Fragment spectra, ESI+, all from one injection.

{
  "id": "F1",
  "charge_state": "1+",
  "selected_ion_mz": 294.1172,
  "peak_list": [[294.117,504,"precursor"],[276.107,350,"C11H18NO7+ (loss of H2O)"],[258.097,135,"C11H16NO6+ (loss of 2 H2O)"],[248.112,113,"C10H18NO6+ (loss of CH2O2)"],[204.087,185,"C8H14NO5+ (loss of C3H6O3)"],[202.071,104,"C8H12NO5+ (loss of C3H8O3)"],[157.049,999,"C7H9O4+"],[148.096,107,"C6H14NO3+"],[148.085,121],[147.084,47],[146.081,198,"C6H12NO3+"],[129.018,201,"C5H5O4+"],[115.039,223,"C5H7O3+"]]
}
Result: Ion formula probably C11H20NO8+. This ion alone may not settle the call. Observed at 91 s.

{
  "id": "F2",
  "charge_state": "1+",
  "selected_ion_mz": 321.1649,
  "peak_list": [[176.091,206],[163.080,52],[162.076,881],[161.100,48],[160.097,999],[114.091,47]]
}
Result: Ranked ion formulas (unconfirmed): C13H25N2O7+ (81% of fragment height). If right, neutral C13H24N2O7, [M+H]+. Assuming C13H25N2O7+: main product ions: 176.091 C7H14NO4+, 162.076 C6H12NO4+, 160.097 C7H14NO3+, 114.091 C6H12NO+. Observed at 92 s.

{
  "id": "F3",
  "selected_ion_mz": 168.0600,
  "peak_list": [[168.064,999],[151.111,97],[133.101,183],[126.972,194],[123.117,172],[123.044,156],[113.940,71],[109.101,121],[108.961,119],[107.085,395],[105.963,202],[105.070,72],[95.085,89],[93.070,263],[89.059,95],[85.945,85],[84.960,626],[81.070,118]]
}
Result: Small ions: 107.085 C8H11+, 105.070 C8H9+, 95.085 C7H11+, 93.070 C7H9+, 81.070 C6H9+. Observed at 92 s.

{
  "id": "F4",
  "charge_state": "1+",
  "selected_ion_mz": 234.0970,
  "peak_list": [[234.097,999,"precursor"],[218.065,153,"C8H12NO6+ (loss of CH4)"],[217.107,844],[216.086,810,"C9H14NO5+ (loss of H2O)"],[207.031,172],[206.102,148,"C8H16NO5+ (loss of CO)"],[204.086,101,"C8H14NO5+ (loss of CH2O)"],[198.076,153,"C9H12NO4+ (loss of 2 H2O)"],[189.021,412],[188.091,521,"C8H14NO4+ (loss of CH2O2)"],[173.081,449,"C8H13O4+ (loss of CH3NO2)"],[163.005,166],[155.070,273,"C8H11O3+ (loss of CH5NO3)"],[144.994,91],[144.065,135,"C6H10NO3+ (loss of C3H6O3)"],[116.963,119],[111.044,169,"C6H7O2+"],[100.112,96,"C6H14N+"]]
}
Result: The ion is C9H16NO6+. Observed at 93 s.
Structure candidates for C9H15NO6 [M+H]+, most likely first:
- CC(O)C(C(=O)O)N1CC(O)CC1C(=O)O (in silico) (6%)
- 2-[[(1S)-1-carboxyethyl]amino]hexanedioic acid, CC(NC(CCCC(=O)O)C(=O)O)C(=O)O (4%)
- something else (90%)

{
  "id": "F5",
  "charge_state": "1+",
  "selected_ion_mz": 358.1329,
  "peak_list": [[255.049,90,"C11H11O7+"],[250.189,125],[227.102,94],[162.099,130],[162.076,88,"C6H12NO4+"],[146.080,129],[141.018,267,"C6H5O4+"],[129.055,120,"C6H9O3+"],[127.039,89,"C6H7O3+"],[115.039,340,"C5H7O3+"],[97.028,917,"C5H5O2+"],[87.044,108,"C4H7O2+"],[85.028,999,"C4H5O2+"],[83.049,117,"C5H7O+"],[73.028,223,"C3H5O2+"],[71.049,337,"C4H7O+"],[69.033,510,"C4H5O+"],[57.034,92,"C3H5O+"]]
}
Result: C12H24NO11+; most likely C12H20O11 as [M+NH4]+. No structure assigned. Observed at 94 s.

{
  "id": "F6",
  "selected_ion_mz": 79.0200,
  "peak_list": [[79.021,999,"precursor"],[63.998,600],[62.019,35],[61.011,199,"C2H5S+ (loss of H2O)"]]
}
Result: The ion is C2H7OS+. Observed at 94 s.
Structure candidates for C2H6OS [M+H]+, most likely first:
- Dimethyl sulfoxide, C[S+](C)[O-] (15%)
- 2-Mercaptoethanol, OCCS (7%)
- methylsulfanyloxymethane, COSC (4%)
- C=S(C)O (4%)
- 1-sulfanylethanol, CC(O)S (4%)
- something else (66%)

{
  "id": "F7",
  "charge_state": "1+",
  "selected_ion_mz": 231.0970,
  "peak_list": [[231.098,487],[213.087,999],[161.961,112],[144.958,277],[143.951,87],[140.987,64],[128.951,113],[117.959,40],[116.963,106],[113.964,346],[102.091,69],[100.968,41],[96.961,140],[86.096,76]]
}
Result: Ion formula probably C9H15N2O5+. This ion alone may not settle the call. Observed at 94 s.

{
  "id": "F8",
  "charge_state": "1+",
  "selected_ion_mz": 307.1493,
  "peak_list": [[163.080,50],[163.039,117,"C9H7O3+"],[162.076,999,"C6H12NO4+"],[146.081,284,"C6H12NO3+"],[135.044,44,"C8H7O2+"],[100.075,53,"C5H10NO+"]]
}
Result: Ion formula probably C12H23N2O7+. Observed at 95 s.

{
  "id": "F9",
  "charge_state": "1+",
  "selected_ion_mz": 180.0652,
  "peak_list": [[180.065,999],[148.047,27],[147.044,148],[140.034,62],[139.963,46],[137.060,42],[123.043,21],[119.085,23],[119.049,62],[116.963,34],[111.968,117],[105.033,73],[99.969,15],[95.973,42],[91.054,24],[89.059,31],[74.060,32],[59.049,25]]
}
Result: C9H10NO3+; most likely C9H9NO3 as [M+H]+. No structure assigned. Observed at 96 s.

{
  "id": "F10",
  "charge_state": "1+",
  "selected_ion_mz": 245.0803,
  "peak_list": [[245.080,189,"precursor"],[227.069,124],[209.056,58],[202.016,121],[199.075,169,"C13H11O2+ (loss of CH2O2)"],[146.081,47],[137.059,49,"C8H9O2+"],[136.052,45],[135.044,999,"C8H7O2+"],[128.070,114],[123.043,49,"C7H7O2+"],[113.964,47],[113.034,400],[107.049,446,"C7H7O+"],[100.075,61],[84.044,43],[82.065,57],[75.026,57]]
}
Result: Ion formula probably C14H13O4+. This ion alone may not settle the call. Observed at 96 s.

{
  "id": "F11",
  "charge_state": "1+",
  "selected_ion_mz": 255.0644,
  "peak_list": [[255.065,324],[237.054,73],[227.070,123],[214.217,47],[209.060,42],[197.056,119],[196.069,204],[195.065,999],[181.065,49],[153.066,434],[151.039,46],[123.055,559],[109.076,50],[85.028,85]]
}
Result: The ion is C15H11O4+. Observed at 97 s.

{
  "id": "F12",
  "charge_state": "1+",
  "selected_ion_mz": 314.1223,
  "peak_list": [[269.102,152,"C13H17O6+ (loss of CH3NO)"],[164.091,66,"C6H14NO4+"],[151.039,565,"C8H7O3+"],[150.027,58],[149.059,111,"C9H9O2+"],[149.023,470,"C8H5O3+"],[146.081,228,"C6H12NO3+"],[137.059,48,"C8H9O2+"],[128.070,89,"C6H10NO2+"],[92.057,124],[91.054,999,"C7H7+"]]
}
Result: C14H20NO7+; most likely C14H19NO7 as [M+H]+. No structure assigned. A better scan would help confirm this. Observed at 97 s.

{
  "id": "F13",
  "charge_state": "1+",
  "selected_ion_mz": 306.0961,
  "peak_list": [[271.060,257,"C15H11O5+ (loss of H2O + NH3)"],[225.054,40,"C14H9O3+ (loss of CH7NO3)"],[179.070,44,"C10H11O3+"],[176.091,154],[164.042,62],[163.039,999,"C9H7O3+"],[162.076,542],[161.100,52],[160.097,485],[147.044,54,"C9H7O2+"],[146.081,275],[137.059,63,"C8H9O2+"],[135.044,403,"C8H7O2+"],[130.159,79],[123.044,301,"C7H7O2+"]]
}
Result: Ion formula probably C15H16NO6+. A better scan would help confirm this. Observed at 98 s.

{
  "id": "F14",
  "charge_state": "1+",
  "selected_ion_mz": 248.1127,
  "peak_list": [[248.112,988,"precursor"],[230.102,508,"C10H16NO5+ (loss of H2O)"],[230.081,63],[220.117,624,"C9H18NO5+ (loss of CO)"],[212.092,160,"C10H14NO4+ (loss of 2 H2O)"],[194.081,138,"C10H12NO3+ (loss of 3 H2O)"],[186.076,494,"C8H12NO4+ (loss of C2H6O2)"],[182.080,159,"C9H12NO3+ (loss of CH6O3)"],[168.065,120,"C8H10NO3+ (loss of C2H8O3)"],[161.096,999],[152.070,112,"C8H10NO2+ (loss of C2H8O4)"],[144.065,142,"C6H10NO3+"],[140.034,161],[118.078,252,"C9H10+•"],[116.070,77,"C5H10NO2+"],[114.092,73,"C6H12NO+"],[114.055,130,"C5H8NO2+"],[102.091,165,"C5H12NO+"]]
}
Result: C10H18NO6+; most likely C10H17NO6 as [M+H]+. No structure assigned. Observed at 100 s.

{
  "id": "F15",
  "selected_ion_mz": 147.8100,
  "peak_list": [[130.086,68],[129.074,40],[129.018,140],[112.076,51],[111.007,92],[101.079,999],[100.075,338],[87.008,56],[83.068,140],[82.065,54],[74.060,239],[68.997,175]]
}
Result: No confident match or formula. Observed at 100 s.

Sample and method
Listed for the study as a whole: Bacteria, Fungi
MS platform: Q Exactive Plus
Study design: Thirty wood species were naturally inoculated, wetted and held at high humidity to study how wood extractive chemistry relates to microbial growth. Wood shavings and surface swab extracts were profiled by reverse phase LC-MS/MS.
Sample: extract: 50% methanol soak; material: wood shavings extract; method: reverse phase LC-MS/MS, Q Exactive Plus
Project: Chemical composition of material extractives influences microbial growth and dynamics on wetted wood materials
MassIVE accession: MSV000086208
